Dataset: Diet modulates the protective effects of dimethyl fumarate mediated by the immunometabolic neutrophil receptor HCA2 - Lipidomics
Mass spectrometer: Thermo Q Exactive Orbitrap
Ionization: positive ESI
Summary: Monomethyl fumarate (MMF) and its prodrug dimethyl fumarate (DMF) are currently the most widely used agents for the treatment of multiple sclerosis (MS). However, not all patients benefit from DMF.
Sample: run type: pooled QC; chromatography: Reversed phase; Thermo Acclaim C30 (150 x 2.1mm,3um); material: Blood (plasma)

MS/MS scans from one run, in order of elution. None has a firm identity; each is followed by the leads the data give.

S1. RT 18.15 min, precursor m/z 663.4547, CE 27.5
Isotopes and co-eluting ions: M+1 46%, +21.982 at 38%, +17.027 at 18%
(91.9484, 18), (91.9544, 22), (252.7827, 13), (439.2053, 28) [C26H32O4P+], (495.2672, 100) [C30H40O4P+ loss of C12H24], (551.3297, 33) [C34H48O4P+ loss of C8H16], (607.3853, 10)
Call: Likely Tris(2,4-di-tert-butylphenyl)phosphate, CC(C)(C)c1ccc(OP(=O)(Oc2ccc(C(C)(C)C)cc2C(C)(C)C)Oc2ccc(C(C)(C)C)cc2C(C)(C)C)c(C(C)(C)C)c1 or a close isomer (C42H63O4P, [M+H]+).
Candidates for C42H63O4P [M+H]+, with the chance of each: Tris(2,4-di-tert-butylphenyl)phosphate, CC(C)(C)c1ccc(OP(=O)(Oc2ccc(C(C)(C)C)cc2C(C)(C)C)Oc2ccc(C(C)(C)C)cc2C(C)(C)C)c(C(C)(C)C)c1 (0.48); tris(3,5-ditert-butylphenyl) phosphate, CC(C)(C)c1cc(OP(=O)(Oc2cc(C(C)(C)C)cc(C(C)(C)C)c2)Oc2cc(C(C)(C)C)cc(C(C)(C)C)c2)cc(C(C)(C)C)c1 (0.04); something else (0.48)

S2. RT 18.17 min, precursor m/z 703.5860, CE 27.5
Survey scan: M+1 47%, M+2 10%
(57.0704, 10) [C4H9+], (71.0860, 9) [C5H11+], (85.1016, 7) [C6H13+], (91.9533, 14), (95.0861, 9) [C7H11+], (109.1016, 12) [C8H13+], (183.1747, 15) [C12H23O+], (439.3782, 15), (453.3927, 10), (461.3600, 12) [C27H50NaO4+], (475.3769, 8) [C28H52NaO4+], (481.4285, 32) [C30H57O4+], (503.4121, 23) [C30H56NaO4+], (703.5873, 100) [C42H80NaO6+ (precursor)]
Call: Ion formula probably C42H80NaO6+.

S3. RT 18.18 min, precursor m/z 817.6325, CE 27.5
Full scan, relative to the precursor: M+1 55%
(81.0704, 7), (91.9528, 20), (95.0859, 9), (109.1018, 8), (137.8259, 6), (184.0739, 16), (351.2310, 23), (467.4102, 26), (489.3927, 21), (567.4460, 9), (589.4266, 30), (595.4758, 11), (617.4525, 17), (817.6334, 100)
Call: Low-mass fragments fit 109.1018 C8H13+, 95.0859 C7H11+, 81.0704 C6H9+. Formula: undetermined. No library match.

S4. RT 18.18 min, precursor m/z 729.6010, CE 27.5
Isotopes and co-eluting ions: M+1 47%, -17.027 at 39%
(58.0770, 7), (59.9164, 7), (91.9507, 30), (95.0857, 14) [C7H11+], (183.1586, 8), (183.1748, 12) [C12H23O+], (223.9247, 8), (461.3590, 10) [C27H50NaO4+], (500.1720, 12), (507.4431, 27), (529.4215, 17) [C32H58NaO4+], (729.6007, 100) [C44H82NaO6+ (precursor)]
Call: Composition C44H82NaO6+; not identified further. This ion alone may not settle the call.

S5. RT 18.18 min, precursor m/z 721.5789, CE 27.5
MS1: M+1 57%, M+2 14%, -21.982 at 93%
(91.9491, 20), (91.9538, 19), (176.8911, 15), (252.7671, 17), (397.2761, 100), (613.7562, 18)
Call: Likely formula C42H82O5S ([M+Na]+, ion C42H82NaO5S+). This ion alone may not settle the call.

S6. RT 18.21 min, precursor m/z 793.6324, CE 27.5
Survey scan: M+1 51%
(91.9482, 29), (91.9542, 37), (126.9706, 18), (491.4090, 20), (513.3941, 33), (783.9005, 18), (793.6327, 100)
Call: Composition C49H86NaO6+; not identified further. A better scan would help confirm this.

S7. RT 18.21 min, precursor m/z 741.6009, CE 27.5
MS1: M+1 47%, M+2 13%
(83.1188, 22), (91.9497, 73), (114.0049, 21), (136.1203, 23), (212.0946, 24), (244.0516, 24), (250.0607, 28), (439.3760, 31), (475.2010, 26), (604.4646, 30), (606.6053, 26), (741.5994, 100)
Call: Composition C45H82NaO6+; not identified further. A better scan would help confirm this.

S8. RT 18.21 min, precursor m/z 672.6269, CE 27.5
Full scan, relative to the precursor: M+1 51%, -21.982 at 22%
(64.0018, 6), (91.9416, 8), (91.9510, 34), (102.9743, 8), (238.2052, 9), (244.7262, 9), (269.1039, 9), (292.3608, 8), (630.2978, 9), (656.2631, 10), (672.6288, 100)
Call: Ion formula probably C42H83NNaO3+. This ion alone may not settle the call.

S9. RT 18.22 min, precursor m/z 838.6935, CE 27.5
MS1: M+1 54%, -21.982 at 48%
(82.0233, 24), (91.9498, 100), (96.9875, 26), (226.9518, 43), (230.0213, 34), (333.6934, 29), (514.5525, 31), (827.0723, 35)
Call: Ion formula probably C53H92NO6+. A better scan would help confirm this. Much of the strong signal is not assigned to this ion.

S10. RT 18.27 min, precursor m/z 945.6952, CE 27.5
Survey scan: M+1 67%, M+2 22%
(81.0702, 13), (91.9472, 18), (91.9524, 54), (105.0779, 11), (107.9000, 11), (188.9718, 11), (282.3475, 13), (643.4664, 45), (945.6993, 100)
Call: Composition C61H94NaO6+; not identified further. This ion alone may not settle the call.

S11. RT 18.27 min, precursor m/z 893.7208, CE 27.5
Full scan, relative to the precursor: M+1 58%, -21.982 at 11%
(91.9492, 20), (319.2249, 37) [C18H32NaO3+], (378.2349, 6), (471.2510, 7), (637.4801, 22) [C39H66NaO5+], (749.0846, 7), (893.7236, 100) [C55H98NaO7+ (precursor)]
Call: Ion formula probably C55H98NaO7+.

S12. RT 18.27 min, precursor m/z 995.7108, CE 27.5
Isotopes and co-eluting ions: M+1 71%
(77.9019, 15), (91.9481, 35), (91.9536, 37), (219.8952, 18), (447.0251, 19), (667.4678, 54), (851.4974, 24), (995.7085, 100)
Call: Ion formula probably C65H96NaO6+. A better scan would help confirm this.

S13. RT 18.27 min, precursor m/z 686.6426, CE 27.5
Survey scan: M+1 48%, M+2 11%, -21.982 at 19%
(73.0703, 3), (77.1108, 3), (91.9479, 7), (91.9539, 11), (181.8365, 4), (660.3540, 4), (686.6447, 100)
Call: Ion formula probably C43H85NNaO3+. This ion alone may not settle the call.

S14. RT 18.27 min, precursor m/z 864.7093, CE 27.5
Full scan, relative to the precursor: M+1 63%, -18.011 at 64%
(67.0547, 43) [C5H7+], (81.0702, 88) [C6H9+], (91.9539, 100), (95.0860, 79) [C7H11+], (99.0671, 32), (109.1018, 34) [C8H13+], (123.1613, 30), (131.0859, 35) [C10H11+], (133.1017, 36) [C10H13+], (173.8022, 39), (337.2779, 38) [C24H35N+•]
Call: Ion formula probably C55H94NO6+. A better scan would help confirm this.

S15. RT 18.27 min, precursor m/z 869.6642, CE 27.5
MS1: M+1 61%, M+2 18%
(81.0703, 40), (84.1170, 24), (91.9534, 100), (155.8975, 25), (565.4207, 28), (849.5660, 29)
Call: Ion formula probably C55H90NaO6+. This ion alone may not settle the call.

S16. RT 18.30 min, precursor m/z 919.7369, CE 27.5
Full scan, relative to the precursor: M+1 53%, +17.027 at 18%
(91.9510, 34), (191.0190, 7) [C6H7O7+], (319.2242, 37) [C18H32NaO3+], (637.4778, 18) [C39H66NaO5+], (639.4935, 22) [C39H68NaO5+], (906.6223, 7), (919.7407, 100) [C57H100NaO7+ (precursor)]
Call: Likely formula C57H100O7 ([M+Na]+, ion C57H100NaO7+). Likely class: Glycerolipids.

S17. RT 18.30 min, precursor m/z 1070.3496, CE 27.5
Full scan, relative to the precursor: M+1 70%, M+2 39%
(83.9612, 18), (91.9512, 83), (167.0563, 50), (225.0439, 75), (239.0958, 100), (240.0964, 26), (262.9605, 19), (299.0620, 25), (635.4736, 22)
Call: Likely siloxane background ion.

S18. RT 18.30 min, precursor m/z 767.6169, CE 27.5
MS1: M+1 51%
(91.9484, 12), (91.9543, 13), (95.0860, 8) [C7H11+], (132.0449, 7), (135.1179, 7) [C10H15+], (146.9797, 6), (183.1742, 9) [C12H23O+], (253.7293, 6), (257.2129, 9) [C15H29O3+], (424.3737, 6) [C30H48O+•], (439.3807, 19), (461.3578, 9), (567.4415, 31) [C35H60NaO4+], (767.6166, 100) [C47H84NaO6+ (precursor)]
Call: Ion formula probably C47H84NaO6+.

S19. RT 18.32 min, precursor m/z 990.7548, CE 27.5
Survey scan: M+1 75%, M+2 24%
(79.0544, 42) [C6H7+], (81.0700, 40) [C6H9+], (91.0547, 44) [C7H7+], (91.9494, 100), (91.9558, 35), (93.0703, 35) [C7H9+], (119.0858, 31) [C9H11+], (121.1018, 26) [C9H13+], (131.0864, 36) [C10H11+], (282.2795, 60) [C18H36NO+], (306.2032, 26), (372.8784, 25), (465.5712, 27), (549.2040, 26)
Call: Ion formula probably C65H100NO6+. A better scan would help confirm this.

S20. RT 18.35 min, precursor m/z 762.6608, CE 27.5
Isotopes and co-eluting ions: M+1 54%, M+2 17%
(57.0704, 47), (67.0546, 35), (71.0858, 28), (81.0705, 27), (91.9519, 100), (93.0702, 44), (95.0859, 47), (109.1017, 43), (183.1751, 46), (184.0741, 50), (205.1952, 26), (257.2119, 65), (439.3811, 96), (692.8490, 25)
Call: Low-mass fragments fit 109.1017 C8H13+, 95.0859 C7H11+, 93.0702 C7H9+, 81.0705 C6H9+, 71.0858 C5H11+, 67.0546 C5H7+, 57.0704 C4H9+. Formula: undetermined. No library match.

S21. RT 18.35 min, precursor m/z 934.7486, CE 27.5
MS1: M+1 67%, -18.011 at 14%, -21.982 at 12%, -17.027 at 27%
(67.0548, 31) [C5H7+], (81.0703, 43) [C6H9+], (91.9512, 100), (95.0861, 32) [C7H11+], (133.1016, 24) [C10H13+], (226.9519, 24), (309.8539, 21), (337.2746, 69), (347.3651, 25), (364.7569, 21), (405.9977, 21), (412.8656, 22), (623.5053, 34), (778.3237, 21)
Call: Ion formula probably C57H101NNaO7+. This ion alone may not settle the call.

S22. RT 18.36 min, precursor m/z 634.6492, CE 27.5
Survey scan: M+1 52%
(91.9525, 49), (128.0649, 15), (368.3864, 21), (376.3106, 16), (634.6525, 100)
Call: Ion formula probably C42H84NO2+.

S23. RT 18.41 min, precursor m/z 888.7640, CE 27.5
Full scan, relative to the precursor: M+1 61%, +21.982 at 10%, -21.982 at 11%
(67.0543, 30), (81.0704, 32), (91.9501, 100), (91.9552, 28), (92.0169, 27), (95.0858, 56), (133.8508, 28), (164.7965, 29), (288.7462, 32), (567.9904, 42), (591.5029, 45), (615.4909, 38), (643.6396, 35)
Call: Composition C55H102NO7+; not identified further. A better scan would help confirm this. Much of the strong signal is not assigned to this ion.

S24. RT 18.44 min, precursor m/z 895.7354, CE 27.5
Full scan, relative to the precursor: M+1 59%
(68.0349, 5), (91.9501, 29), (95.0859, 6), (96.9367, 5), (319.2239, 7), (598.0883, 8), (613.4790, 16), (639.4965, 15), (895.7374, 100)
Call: Composition C55H100NaO7+; not identified further. A better scan would help confirm this.

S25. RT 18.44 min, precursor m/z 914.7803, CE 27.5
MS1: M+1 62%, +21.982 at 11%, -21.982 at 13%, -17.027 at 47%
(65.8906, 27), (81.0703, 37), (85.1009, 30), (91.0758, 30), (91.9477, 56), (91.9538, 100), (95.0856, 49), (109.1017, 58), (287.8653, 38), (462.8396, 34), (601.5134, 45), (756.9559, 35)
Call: Composition C57H104NO7+; not identified further. A better scan would help confirm this. Much of the strong signal is not assigned to this ion.

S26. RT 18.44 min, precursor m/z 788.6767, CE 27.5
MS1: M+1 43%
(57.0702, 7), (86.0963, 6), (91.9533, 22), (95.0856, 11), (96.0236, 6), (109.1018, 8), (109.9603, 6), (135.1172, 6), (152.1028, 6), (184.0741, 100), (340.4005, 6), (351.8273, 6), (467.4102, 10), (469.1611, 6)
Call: Low-mass fragments fit 135.1172 C10H15+, 109.1018 C8H13+, 95.0856 C7H11+, 86.0963 C5H12N+, 57.0702 C4H9+. Formula: undetermined. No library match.

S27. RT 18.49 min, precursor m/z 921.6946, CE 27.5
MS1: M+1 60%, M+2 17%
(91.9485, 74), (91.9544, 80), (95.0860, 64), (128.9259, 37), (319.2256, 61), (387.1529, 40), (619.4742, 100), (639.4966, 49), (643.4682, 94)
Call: Ion formula probably C61H93O6+.

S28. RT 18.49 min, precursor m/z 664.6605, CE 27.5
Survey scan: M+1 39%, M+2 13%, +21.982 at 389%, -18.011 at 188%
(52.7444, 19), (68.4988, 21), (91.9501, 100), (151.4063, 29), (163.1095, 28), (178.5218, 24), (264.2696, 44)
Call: Ion formula probably C43H86NO3+. Much of the strong signal is not assigned to this ion.

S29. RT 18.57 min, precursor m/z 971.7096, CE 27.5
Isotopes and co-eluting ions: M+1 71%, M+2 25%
(79.0547, 6) [C6H7+], (81.0702, 10) [C6H9+], (93.0705, 7) [C7H9+], (95.0857, 9) [C7H11+], (131.0864, 7) [C10H11+], (337.2768, 7) [C21H37O3+], (351.2328, 10), (621.4911, 6), (643.4723, 30), (647.5096, 9) [C43H67O4+], (667.4764, 6), (669.4886, 24), (691.4717, 19), (971.7136, 100) [C63H96NaO6+ (precursor)]
Call: Ion formula probably C63H96NaO6+.
